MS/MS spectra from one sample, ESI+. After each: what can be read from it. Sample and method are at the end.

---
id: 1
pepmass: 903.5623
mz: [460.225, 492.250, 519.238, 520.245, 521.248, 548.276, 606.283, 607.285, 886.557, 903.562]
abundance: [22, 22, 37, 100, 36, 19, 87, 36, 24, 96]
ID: Ion C55H75N4O7+, likely [M+H]+ of C55H74N4O7; structure open. This scan alone may not settle the call. RT = 644 s.
Annotated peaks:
- 492.250 C28H34N3O5+
- 606.283 C38H40NO6+
- 886.557 C55H74N4O6+•
- 903.562 precursor

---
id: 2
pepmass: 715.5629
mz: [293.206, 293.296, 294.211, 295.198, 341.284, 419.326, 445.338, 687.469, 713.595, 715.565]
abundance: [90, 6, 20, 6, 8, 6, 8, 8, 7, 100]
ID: Best ion formula, uncertain: C46H76NaO4+. This scan alone may not settle the call. RT = 654 s

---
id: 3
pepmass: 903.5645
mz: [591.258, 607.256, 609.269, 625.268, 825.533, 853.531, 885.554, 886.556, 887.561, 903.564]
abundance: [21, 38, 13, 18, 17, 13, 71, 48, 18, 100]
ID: Ion C55H75N4O7+, likely [M+H]+ of C55H74N4O7; structure open. Class: Tetrapyrroles and derivatives. RT = 666 s.
Candidates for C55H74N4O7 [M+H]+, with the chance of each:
- C=Cc1c(C)c2cc3nc(c4c5nc(cc6[nH]c(cc1[nH]2)c(C)c6CC)C(C)=C5C(=O)OC4(O)C(=O)OC)C(CCC(=O)OCC=C(C)CCCC(C)CCCC(C)CCCC(C)C)C3C (0.18)
- C=Cc1c(C)c2cc3nc(c4c5[nH]c(cc6nc(cc1[nH]2)C(CO)=C6CC)c(C)c5C(=O)C4(O)C(=O)OC)C(CCC(=O)OCC=C(C)CCCC(C)CCCC(C)CCCC(C)C)C3C (in silico) (0.03)
- something else (0.79)
Annotated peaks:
- 591.258 C35H35N4O5+
- 607.256 C35H35N4O6+
- 609.269 C35H37N4O6+
- 625.268 C35H37N4O7+
- 825.533 C53H69N4O4+ (C2H6O3 lost)
- 885.554 C55H73N4O6+ (H2O lost)
- 886.556 C55H74N4O6+•
- 903.564 precursor

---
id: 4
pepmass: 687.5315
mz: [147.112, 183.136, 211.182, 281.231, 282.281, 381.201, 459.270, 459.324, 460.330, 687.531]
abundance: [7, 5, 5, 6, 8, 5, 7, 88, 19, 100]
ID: Ion C44H72NaO4+, likely [M+Na]+ of C44H72O4; structure open. Another ion of the same compound would help confirm this. RT = 662 s.
Annotated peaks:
- 183.136 C9H20NaO2+
- 459.324 C30H44NaO2+
- 687.531 precursor

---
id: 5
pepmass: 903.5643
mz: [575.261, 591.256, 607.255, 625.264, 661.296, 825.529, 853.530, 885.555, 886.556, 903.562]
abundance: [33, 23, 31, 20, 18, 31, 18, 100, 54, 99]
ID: Best ion formula, uncertain: C55H75N4O7+. This scan alone may not settle the call. RT = 664 s.
Annotated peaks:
- 575.261 C32H37N3O7+•
- 607.255 C35H35N4O6+
- 625.264 C35H37N4O7+
- 825.529 C53H69N4O4+ (C2H6O3 lost)
- 885.555 C55H73N4O6+ (H2O lost)
- 886.556 C55H74N4O6+•
- 903.562 precursor

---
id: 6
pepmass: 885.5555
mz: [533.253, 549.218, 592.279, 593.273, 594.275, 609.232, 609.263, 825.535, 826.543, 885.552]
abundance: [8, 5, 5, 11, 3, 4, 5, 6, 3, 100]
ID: Best ion formula, uncertain: C55H73N4O6+. This scan alone may not settle the call. RT = 651 s.
Candidates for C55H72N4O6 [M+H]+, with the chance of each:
- CC=C1c2cc3[nH]c4c(c3C)C(=O)C(C(=O)OC)=c4c3nc(cc4[nH]c(cc(n2)C1C)c(=C(C)O)c4C)C(C)C3CCC(=O)OCC=C(C)CCCC(C)CCCC(C)CCC=C(C)C (0.11)
- CCC1c2cc3[nH]c4c(c3C)C(=O)C(C(=O)OC)=c4c3nc(cc4[nH]c(cc(n2)C1C)c(=C(C)O)c4C)C(C)C3CCC(=O)OCC=C(C)CCCC(C)CCC=C(C)CCC=C(C)C (0.08)
- CC=C1c2cc3[nH]c4c(c5nc(cc6[nH]c(cc(n2)C1C)c(C(C)=O)c6C)C(C)C5CCC(=O)OCC=C(C)CCCC(C)CCCC(C)CCC=C(C)C)C(C(=O)OC)=C(O)c4c3C (0.05)
- Pheophytin-b, C=Cc1c(C)c2cc3nc(c4c5[nH]c(cc6nc(cc1[nH]2)C(C=O)=C6CC)c(C)c5C(=O)C4C(=O)OC)C(CCC(=O)OCC=C(C)CCCC(C)CCCC(C)CCCC(C)C)C3C (0.03)
- something else (0.73)
Annotated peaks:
- 533.253 C33H33N4O3+
- 592.279 C36H38N3O5+
- 593.273 C35H37N4O5+
- 825.535 C53H69N4O4+ (C2H4O2 lost)
- 885.552 precursor

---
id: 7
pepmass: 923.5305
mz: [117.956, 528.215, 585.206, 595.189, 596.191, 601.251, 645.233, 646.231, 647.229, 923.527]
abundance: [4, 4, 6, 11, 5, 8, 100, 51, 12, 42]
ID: Best ion formula, uncertain: C55H72N4NaO7+. This scan alone may not settle the call. RT = 681 s

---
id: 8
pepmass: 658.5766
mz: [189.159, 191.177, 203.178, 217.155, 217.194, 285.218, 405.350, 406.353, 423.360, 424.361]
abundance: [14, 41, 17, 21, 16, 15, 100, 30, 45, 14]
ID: Best ion formula, uncertain: C42H76NO4+. This scan alone may not settle the call. Some main peaks are unassigned, so the spectrum may be mixed. RT = 652 s

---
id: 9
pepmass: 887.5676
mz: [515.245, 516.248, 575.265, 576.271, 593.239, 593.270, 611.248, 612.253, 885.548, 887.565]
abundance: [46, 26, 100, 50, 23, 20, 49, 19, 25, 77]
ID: Best ion formula, uncertain: C55H75N4O6+. Class: Tetrapyrroles and derivatives. This scan alone may not settle the call. RT = 669 s.
Annotated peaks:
- 515.245 C33H31N4O2+
- 516.248 C30H34N3O5+
- 575.265 C35H35N4O4+
- 593.239 C34H33N4O6+
- 887.565 precursor

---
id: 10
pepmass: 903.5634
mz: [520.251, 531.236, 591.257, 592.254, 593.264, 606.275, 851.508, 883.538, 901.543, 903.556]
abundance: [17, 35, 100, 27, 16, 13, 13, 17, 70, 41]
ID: Ion C55H75N4O7+, likely [M+H]+ of C55H74N4O7; structure open. This scan alone may not settle the call. RT = 656 s.
Annotated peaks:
- 591.257 C35H35N4O5+
- 592.254 C36H36N2O6+•
- 606.275 C37H38N2O6+•
- 851.508 C54H67N4O5+ (CH8O2 lost)
- 903.556 precursor

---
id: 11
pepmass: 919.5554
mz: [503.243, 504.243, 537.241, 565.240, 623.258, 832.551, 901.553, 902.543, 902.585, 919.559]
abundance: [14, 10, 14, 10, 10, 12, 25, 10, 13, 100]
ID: Ion C55H75N4O8+, likely [M+H]+ of C55H74N4O8; structure open. This scan alone may not settle the call. RT = 663 s.
Candidates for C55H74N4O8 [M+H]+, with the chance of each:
- C=CC1=C(C)C2=NC1=CC1=NC(=C(CC)C1=CO)C=C1N=C(C(C(=O)O)=C1C)C(C(O)(O)C(C)=O)=C1NC(=C2)C(C)C1CCC(=O)OCC=C(C)CCCC(C)CCCC(C)CCCC(C)C (0.22)
- CCc1c(C=O)c2cc3[nH]c(cc4nc(c5c6nc(cc1[nH]2)C(C)=C6C(=O)C5C(=O)OC)C(CCC(=O)OCC=C(C)CCCC(C)CCCC(C)CCCC(C)C)C4C)c(C)c3C(O)CO (in silico) (0.03)
- something else (0.75)
Annotated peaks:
- 504.243 C36H30N3+
- 565.240 C30H35N3O8+•
- 919.559 precursor

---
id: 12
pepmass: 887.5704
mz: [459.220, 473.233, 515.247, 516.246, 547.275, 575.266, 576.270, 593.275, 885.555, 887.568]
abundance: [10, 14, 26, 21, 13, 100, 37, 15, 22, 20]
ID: Best ion formula, uncertain: C55H75N4O6+. This scan alone may not settle the call. RT = 667 s.
Annotated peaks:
- 515.247 C35H33NO3+•
- 516.246 C30H34N3O5+
- 575.266 C35H35N4O4+
- 593.275 C35H37N4O5+
- 887.568 precursor

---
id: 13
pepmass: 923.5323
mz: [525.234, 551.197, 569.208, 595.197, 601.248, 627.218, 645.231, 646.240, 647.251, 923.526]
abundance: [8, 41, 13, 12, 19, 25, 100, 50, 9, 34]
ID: Best ion formula, uncertain: C55H72N4NaO7+. This scan alone may not settle the call. RT = 670 s.
Annotated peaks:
- 551.197 C34H28N2NaO4+
- 569.208 C36H29N2O5+
- 595.197 C34H28N4NaO5+
- 601.248 C38H35NO6+•
- 627.218 C35H32N4NaO6+
- 647.251 C37H35N4O7+
- 923.526 precursor

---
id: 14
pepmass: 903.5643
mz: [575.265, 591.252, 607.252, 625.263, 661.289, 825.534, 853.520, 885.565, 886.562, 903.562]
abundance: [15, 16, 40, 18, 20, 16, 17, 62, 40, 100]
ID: Best ion formula, uncertain: C55H75N4O7+. This scan alone may not settle the call. RT = 664 s.
Annotated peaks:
- 575.265 C35H35N4O4+
- 607.252 C35H35N4O6+
- 625.263 C35H37N4O7+
- 661.289 C40H41N2O7+
- 825.534 C53H69N4O4+ (C2H6O3 lost)
- 886.562 C55H74N4O6+•
- 903.562 precursor

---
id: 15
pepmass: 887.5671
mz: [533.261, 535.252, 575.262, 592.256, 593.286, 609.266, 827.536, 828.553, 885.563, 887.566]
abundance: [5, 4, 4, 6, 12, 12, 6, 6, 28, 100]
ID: Best ion formula, uncertain: C55H75N4O6+. RT = 674 s

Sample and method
Organism or sample type: Atta texana
Instrument: maXis
Study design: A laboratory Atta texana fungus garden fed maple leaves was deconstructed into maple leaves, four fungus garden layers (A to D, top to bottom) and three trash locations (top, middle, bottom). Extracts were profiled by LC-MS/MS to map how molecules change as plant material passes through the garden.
Sample: method: C18 reversed phase LC, maXis Q-TOF, ESI positive; extract: dichloromethane-methanol (2:1); setting: fungus garden layer D; material: fungus garden
Dataset: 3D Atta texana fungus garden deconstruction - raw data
Keywords: Atta texana, Fungus-growing Atta texana
